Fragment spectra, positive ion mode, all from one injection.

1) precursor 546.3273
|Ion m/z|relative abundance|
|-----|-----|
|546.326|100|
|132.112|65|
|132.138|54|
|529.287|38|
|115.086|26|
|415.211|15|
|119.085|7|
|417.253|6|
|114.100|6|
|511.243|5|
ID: By mass alone: 132.138 C7H18NO+, 132.112 C5H14N3O+, 115.086 C5H11N2O+. No confident formula. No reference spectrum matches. Eluted at 37 s.

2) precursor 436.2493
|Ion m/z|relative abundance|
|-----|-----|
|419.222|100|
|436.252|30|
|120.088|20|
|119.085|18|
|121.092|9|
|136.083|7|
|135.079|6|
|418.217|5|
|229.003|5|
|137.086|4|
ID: Precursor loses NH3 to 419.222. By mass alone: 119.085 C9H11+. No confident formula. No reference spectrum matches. Eluted at 41 s.

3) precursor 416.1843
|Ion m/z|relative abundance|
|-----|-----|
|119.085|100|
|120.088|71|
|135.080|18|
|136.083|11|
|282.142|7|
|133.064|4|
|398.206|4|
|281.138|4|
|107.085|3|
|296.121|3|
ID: By mass alone: 119.085 C9H11+. Tentative formulas, best first: C21H26N3O6+ 0.17. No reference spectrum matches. Eluted at 43 s.

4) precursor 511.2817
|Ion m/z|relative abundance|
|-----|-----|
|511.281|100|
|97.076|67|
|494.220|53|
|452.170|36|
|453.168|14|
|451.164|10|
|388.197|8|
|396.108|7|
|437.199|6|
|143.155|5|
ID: By mass alone: 143.155 C8H19N2+, 97.076 C5H9N2+. No confident formula. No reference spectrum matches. Eluted at 46 s.

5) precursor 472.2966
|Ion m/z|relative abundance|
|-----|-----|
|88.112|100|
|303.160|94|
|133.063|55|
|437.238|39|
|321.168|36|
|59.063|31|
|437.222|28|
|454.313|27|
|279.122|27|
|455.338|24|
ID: By mass alone: 88.112 C5H14N+. No confident formula. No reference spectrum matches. Eluted at 64 s.

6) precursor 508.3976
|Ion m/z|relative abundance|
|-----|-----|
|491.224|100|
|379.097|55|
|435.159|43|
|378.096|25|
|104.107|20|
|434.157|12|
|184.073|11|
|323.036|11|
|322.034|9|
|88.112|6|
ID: By mass alone: 104.107 C5H14NO+, 88.112 C5H14N+. No confident formula. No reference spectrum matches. Eluted at 129 s.

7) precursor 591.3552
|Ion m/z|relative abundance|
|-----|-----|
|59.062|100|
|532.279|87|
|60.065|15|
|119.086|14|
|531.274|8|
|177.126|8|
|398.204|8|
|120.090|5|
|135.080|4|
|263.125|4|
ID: Precursor loses C3H9N to 532.279. By mass alone: 119.086 C9H11+. No confident formula. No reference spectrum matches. Eluted at 168 s.

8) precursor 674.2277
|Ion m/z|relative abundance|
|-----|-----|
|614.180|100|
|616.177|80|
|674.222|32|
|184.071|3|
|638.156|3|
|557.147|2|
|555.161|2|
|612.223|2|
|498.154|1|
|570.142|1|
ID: Tentative formulas, best first: C36H36NO12+ 0.24. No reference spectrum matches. Eluted at 175 s.

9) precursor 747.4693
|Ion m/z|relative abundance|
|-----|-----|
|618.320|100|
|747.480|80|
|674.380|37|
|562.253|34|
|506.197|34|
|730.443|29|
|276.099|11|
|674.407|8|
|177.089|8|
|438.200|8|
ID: Tentative formulas, best first: C43H63N4O7+ 0.16. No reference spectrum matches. Eluted at 210 s.

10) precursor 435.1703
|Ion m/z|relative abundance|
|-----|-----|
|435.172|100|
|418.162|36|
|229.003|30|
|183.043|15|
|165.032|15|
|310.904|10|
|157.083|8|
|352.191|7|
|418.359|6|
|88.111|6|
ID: By mass alone: 88.111 C5H14N+. No confident formula. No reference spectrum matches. Eluted at 237 s.

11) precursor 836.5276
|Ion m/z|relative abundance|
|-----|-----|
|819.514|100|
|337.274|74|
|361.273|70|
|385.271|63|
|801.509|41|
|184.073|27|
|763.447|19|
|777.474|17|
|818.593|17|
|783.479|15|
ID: Assigned ions: 361.273 C23H37O3+, 337.274 C21H37O3+, 184.073 C5H15NO4P+. A weak lead: PE 44:12, C49H74NO8P, [M+H]+. Eluted at 292 s.

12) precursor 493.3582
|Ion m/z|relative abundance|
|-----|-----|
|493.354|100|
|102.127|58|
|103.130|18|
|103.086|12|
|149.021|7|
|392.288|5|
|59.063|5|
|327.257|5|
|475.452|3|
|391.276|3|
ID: By mass alone: 103.086 C4H11N2O+, 102.127 C6H16N+. No confident formula. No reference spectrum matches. Eluted at 314 s.

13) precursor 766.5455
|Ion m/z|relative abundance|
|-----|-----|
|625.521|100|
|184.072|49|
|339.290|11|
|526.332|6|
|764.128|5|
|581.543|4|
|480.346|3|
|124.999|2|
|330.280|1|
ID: Precursor loses C2H8NO4P to 625.521. Best ion formula, uncertain: C43H77NO8P+. A better scan would help confirm this. Eluted at 393 s.

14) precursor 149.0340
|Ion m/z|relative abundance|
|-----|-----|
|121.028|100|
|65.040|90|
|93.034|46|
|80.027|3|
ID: Best ion formula, uncertain: C7H5N2O2+. Eluted at 433 s.

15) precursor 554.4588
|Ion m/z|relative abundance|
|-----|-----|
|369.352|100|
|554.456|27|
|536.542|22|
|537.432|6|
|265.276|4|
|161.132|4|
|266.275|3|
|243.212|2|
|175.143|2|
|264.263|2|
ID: Tentative formulas, best first: C36H60NO3+ 0.78. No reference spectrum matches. Eluted at 447 s.

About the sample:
Organism: Mus musculus
Treatment: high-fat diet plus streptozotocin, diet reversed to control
Material: plasma
Time: 24 weeks of age
Strain: C57BL/6
Project: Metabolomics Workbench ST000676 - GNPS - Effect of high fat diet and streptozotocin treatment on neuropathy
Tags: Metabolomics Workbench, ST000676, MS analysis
